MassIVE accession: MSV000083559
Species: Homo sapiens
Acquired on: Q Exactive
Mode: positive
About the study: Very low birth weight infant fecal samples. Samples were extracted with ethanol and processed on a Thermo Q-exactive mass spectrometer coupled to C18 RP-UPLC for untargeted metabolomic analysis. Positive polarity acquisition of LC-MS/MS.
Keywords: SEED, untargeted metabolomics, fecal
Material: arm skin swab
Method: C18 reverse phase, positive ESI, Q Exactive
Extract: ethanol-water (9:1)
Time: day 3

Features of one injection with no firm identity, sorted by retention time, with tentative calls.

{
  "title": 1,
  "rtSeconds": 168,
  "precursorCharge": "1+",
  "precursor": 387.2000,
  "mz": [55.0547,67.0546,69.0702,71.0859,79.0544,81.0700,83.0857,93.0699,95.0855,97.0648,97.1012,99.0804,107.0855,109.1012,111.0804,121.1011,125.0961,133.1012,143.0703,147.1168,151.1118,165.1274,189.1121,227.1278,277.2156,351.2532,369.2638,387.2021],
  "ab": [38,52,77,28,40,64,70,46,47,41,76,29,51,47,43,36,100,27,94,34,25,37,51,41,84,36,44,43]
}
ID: Best ion formula, uncertain: C19H31O8+. This scan alone may not settle the call. Estimated probability 0.74.

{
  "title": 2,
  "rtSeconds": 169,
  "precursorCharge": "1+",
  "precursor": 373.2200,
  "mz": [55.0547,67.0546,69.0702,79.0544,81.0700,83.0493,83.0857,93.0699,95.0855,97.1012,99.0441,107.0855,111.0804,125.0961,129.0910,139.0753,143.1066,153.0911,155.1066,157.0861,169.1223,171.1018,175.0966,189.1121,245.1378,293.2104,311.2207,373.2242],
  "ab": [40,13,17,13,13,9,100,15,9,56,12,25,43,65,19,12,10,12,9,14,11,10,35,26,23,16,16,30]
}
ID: Likely formula C19H32O7 ([M+H]+, ion C19H33O7+). Estimated probability 0.71.

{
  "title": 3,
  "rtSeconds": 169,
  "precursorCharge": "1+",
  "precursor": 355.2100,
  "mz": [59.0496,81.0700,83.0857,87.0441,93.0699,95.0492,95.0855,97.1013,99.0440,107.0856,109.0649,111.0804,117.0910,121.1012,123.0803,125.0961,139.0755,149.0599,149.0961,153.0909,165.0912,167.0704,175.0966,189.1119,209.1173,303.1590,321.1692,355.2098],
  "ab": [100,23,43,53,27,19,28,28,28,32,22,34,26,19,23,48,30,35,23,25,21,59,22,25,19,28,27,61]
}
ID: Best ion formula, uncertain: C19H31O6+. This scan alone may not settle the call. Estimated probability 0.78.
